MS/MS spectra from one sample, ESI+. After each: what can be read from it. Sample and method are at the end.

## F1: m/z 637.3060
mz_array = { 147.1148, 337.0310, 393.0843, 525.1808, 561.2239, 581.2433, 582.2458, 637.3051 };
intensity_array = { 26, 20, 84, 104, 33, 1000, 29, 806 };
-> Tentative composition C23H46N6NaO13+. This scan alone may not settle the call. Retention 5.0 min.

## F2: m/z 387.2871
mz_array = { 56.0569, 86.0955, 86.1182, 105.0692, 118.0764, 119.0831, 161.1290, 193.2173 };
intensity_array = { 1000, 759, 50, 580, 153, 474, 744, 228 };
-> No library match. No formula scored well. Small ions: 105.0692 C8H9+, 86.0955 C5H12N+. Possible markers: 86.0955 (leucine or isoleucine immonium). Retention 5.0 min.

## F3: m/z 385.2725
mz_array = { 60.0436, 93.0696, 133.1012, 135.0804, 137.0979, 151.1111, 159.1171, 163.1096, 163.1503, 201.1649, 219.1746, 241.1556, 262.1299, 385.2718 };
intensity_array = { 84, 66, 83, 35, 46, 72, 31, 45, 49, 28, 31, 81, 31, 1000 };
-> Tentative composition C25H37O3+. This scan alone may not settle the call. Retention 5.2 min.

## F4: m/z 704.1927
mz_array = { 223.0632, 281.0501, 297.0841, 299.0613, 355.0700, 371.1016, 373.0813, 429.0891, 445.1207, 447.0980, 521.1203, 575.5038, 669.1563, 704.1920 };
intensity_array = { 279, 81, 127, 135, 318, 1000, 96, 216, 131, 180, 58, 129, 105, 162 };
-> Reads as siloxane background ion. Retention 5.5 min.

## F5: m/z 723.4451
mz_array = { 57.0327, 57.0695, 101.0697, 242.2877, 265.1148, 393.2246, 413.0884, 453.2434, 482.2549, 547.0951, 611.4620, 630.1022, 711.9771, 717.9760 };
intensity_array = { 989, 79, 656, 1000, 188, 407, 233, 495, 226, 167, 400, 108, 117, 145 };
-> Tentative composition C38H68KO10+. This ion alone may not settle the call. Retention 6.2 min.

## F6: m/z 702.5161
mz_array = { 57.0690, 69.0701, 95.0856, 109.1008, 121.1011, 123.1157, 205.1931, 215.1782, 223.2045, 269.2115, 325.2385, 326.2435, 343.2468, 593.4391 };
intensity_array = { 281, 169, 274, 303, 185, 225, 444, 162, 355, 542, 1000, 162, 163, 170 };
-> Tentative composition C38H72NO10+. This scan alone may not settle the call. Retention 6.3 min.

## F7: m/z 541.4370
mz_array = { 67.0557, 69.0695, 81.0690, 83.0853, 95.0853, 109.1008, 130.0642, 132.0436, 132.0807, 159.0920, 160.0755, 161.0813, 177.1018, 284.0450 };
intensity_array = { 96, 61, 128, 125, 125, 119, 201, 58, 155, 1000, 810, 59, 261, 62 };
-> Fragment formulas: 177.1018 C10H13N2O+, 160.0755 C10H10NO+, 159.0920 C10H11N2+, 130.0642 C9H8N+. Tentative composition C34H57N2O3+. Likely class: Indoles and derivatives. Retention 6.4 min.

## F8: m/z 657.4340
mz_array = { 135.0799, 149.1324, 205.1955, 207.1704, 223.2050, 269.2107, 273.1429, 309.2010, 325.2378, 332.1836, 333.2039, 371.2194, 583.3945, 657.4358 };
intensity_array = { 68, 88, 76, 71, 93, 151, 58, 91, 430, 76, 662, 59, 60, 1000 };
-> Tentative composition C37H62NaO8+. This scan alone may not settle the call. Retention 6.5 min.

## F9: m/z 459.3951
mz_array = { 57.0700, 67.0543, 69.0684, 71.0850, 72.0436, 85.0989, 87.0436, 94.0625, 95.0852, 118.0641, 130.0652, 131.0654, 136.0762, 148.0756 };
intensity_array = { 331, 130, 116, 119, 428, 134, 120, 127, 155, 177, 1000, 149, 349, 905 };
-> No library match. Tentative formulas, best first: C29H51N2O2+ (score 0.43, explains 80%). Small ions: 136.0762 C8H10NO+, 130.0652 C9H8N+, 95.0852 C7H11+, 87.0436 C4H7O2+, 72.0436 C3H6NO+, 71.0850 C5H11+, 67.0543 C5H7+, 57.0700 C4H9+. Possible markers: 136.0762 (tyrosine immonium), 130.0652 (indole methylene). Retention 6.5 min.

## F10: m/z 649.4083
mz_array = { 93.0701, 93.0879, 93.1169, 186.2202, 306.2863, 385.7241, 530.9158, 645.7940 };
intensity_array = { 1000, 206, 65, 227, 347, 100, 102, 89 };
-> Tentative composition C35H62KO8+. This ion alone may not settle the call. Retention 6.6 min.

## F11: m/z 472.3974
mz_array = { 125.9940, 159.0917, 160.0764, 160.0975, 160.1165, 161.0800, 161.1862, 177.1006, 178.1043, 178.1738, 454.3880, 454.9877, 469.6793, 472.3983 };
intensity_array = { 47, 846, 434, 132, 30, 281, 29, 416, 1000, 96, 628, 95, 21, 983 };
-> Tentative composition C30H51N2O2+. Likely class: Indoles and derivatives. The selected precursor is its M+1 isotope peak. Retention 6.6 min.

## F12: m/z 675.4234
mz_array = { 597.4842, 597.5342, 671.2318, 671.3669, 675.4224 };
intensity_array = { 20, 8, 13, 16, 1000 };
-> Tentative composition C40H60NaO7+. This ion alone may not settle the call. Retention 6.8 min.

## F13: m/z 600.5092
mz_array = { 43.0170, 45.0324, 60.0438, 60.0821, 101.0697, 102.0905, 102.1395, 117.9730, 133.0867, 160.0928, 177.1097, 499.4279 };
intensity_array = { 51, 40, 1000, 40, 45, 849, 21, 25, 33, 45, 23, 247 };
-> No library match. Tentative formulas, best first: C37H66N3O3+ (score 0.11, explains 73%). Small ions: 60.0438 C2H6NO+, 43.0170 C2H3O+. Retention 6.8 min.

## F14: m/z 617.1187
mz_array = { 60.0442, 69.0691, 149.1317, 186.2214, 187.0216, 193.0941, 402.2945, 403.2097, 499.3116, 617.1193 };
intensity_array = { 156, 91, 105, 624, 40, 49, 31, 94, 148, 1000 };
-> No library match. No formula scored well. Small ions: 149.1317 C11H17+, 69.0691 C5H9+, 60.0442 C2H6NO+. Retention 6.8 min.

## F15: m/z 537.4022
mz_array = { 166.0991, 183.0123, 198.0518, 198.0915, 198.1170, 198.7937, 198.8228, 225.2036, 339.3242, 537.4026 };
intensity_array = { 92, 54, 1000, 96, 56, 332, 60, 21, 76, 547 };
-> Tentative composition C27H58N2O6P+. This scan alone may not settle the call. Retention 6.9 min.

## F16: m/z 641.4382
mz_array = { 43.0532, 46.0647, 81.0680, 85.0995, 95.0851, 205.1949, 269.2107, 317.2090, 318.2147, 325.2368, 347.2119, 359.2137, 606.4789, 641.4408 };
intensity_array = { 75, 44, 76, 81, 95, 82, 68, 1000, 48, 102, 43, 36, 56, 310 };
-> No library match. No formula scored well. Small ions: 95.0851 C7H11+, 43.0532 C3H7+. Retention 6.9 min.

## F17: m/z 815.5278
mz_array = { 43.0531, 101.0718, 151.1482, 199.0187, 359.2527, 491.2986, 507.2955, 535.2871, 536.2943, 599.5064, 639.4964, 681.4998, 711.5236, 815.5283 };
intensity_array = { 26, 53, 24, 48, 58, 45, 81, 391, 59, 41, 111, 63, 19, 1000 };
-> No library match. No formula scored well. Precursor loses C6H8O6 to 639.4964. Small ions: 151.1482 C11H19+, 101.0718 C4H9N2O+, 43.0531 C3H7+. Retention 7.0 min.

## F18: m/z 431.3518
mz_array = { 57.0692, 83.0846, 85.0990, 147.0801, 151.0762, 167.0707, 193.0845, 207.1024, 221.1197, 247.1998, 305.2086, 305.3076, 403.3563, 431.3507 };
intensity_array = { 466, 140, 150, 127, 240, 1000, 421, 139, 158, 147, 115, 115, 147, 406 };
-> Main product ions: 167.0707 C9H11O3+, 57.0692 C4H9+. Ion C28H47O3+, likely [M+H]+ of C28H46O3; structure open. Retention 7.1 min.
Structure candidates for C28H46O3 [M+H]+, most likely first: 0.25 CC(=CCC1=C(O)C(C)=C(C)C(=O)C1=O)CCCC(C)CCCC(C)CCCC(C)C; 0.19 CC1=C(C)C2=C(CCC(C)(CCCC(C)CCCC(C)CCCC(C)C)O2)C(=O)C1=O; 0.03 2-hexadecyl-2,7,8-trimethyl-3,4-dihydrochromene-5,6-dione, CCCCCCCCCCCCCCCCC1(C)CCC2=C(O1)C(C)=C(C)C(=O)C2=O; 0.53 none of these

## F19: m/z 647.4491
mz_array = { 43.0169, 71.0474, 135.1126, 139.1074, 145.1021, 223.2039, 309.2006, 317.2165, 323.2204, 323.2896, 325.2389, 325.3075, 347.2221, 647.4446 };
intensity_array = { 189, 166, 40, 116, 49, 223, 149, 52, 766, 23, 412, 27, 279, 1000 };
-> Peaks explained: 347.2221 C21H31O4+, 325.2389 C19H33O4+, 145.1021 C11H13+, 43.0169 C2H3O+. Tentative composition C36H64NaO8+. Retention 7.3 min.

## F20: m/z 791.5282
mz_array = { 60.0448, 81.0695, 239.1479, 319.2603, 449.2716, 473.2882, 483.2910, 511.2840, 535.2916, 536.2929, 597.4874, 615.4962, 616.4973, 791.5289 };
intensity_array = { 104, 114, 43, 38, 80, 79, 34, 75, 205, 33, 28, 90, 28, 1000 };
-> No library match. No formula scored well. Precursor loses C6H8O6 to 615.4962. Small ions: 81.0695 C6H9+, 60.0448 C2H6NO+. Retention 7.5 min.

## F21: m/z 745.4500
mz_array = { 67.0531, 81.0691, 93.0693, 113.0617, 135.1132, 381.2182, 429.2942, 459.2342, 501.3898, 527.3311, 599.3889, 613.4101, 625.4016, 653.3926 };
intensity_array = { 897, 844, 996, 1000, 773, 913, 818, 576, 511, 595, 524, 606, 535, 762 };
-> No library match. No formula scored well. Precursor loses C5H8O4 to 613.4101, C6H10O4 to 599.3889. Small ions: 93.0693 C7H9+. Retention 8.0 min.

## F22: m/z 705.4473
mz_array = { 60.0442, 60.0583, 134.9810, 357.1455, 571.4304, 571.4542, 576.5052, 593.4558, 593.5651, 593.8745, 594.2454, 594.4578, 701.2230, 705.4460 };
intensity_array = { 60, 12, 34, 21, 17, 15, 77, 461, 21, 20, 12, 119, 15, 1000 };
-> Composition C38H67NaO8P+; not identified further. Retention 8.1 min.

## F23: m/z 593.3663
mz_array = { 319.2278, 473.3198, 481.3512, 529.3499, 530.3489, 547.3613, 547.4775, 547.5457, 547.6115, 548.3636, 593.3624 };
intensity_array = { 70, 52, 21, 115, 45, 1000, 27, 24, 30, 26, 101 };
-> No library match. No formula scored well. Precursor loses CH2O2 to 547.3613, CH2O2 + H2O to 529.3499. Retention 8.2 min.

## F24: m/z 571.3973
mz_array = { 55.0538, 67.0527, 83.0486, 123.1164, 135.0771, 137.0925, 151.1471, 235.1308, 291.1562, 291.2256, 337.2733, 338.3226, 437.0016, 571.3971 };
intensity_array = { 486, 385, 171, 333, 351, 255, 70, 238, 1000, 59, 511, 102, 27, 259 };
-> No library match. Tentative formulas, best first: C33H56NaO6+ (score 0.20, explains 87%). Small ions: 123.1164 C9H15+, 55.0538 C4H7+. Retention 8.4 min.

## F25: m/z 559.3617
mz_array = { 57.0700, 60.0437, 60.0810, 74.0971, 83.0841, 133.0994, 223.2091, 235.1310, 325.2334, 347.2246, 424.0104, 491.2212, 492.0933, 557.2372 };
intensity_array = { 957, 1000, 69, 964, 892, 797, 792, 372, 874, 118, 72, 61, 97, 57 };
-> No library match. No formula scored well. Small ions: 74.0971 C4H12N+, 60.0810 C3H10N+, 60.0437 C2H6NO+, 57.0700 C4H9+. Retention 8.6 min.

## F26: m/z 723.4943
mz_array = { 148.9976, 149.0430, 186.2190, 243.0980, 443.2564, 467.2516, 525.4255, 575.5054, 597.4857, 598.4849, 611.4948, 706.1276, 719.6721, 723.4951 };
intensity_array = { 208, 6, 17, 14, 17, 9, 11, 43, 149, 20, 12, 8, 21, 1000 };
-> Fragments: 575.5054 C37H67O4+, 467.2516 C23H41NaO6P+, 443.2564 C23H40O6P+, 148.9976 C2H7NaO4P+. [M+Na]+ of C39H73O8P; a weak lead is CCCCCC=CCC=CCCCCCCCC(=O)OCC(COP(=O)(O)OCC)OC(=O)CCCCCCCCCCCCCCC or something close to it. Retention 9.0 min.
Structure candidates for C39H73O8P [M+Na]+, most likely first: 0.30 1-palmitoyl-2-linoleoyl-glycero-3-phosphoethanol, CCCCCC=CCC=CCCCCCCCC(=O)OC(COC(=O)CCCCCCCCCCCCCCC)COP(=O)(O)OCC; 0.20 CCCCCC=CCC=CCCCCCCCC(=O)OCC(COP(=O)(O)OCC)OC(=O)CCCCCCCCCCCCCCC; 0.04 CCCCCC=CCC=CCCCCCCCC(=O)OC(COC(=O)C(C)CCCCCCCCCCCCC)COP(=O)(O)OCC; 0.46 none of these

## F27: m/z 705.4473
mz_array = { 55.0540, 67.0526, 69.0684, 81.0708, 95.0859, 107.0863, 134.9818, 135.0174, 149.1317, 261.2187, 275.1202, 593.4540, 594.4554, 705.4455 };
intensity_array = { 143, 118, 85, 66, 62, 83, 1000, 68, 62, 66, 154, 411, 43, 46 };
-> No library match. Tentative formulas, best first: C38H67NaO8P+ (score 0.09, explains 79%). Small ions: 149.1317 C11H17+, 107.0863 C8H11+, 95.0859 C7H11+, 81.0708 C6H9+, 55.0540 C4H7+. Retention 9.2 min.

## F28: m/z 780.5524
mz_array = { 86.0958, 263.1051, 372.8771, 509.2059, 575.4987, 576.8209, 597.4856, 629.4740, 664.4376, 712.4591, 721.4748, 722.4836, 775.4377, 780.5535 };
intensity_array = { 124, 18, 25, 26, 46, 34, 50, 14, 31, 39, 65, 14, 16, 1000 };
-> Assigned ions: 721.4748 C39H71NaO8P+, 86.0958 C5H12N+. Ion C42H80NNaO8P+, likely [M+Na]+ of C42H80NO8P; structure open. Likely class: Glycerophospholipids. Retention 9.8 min.

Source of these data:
Sample origin: Thapsia garganica
Preparation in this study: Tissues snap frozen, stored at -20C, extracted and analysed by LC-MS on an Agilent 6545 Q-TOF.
Project: Thapsia Chemical Defense
Tags: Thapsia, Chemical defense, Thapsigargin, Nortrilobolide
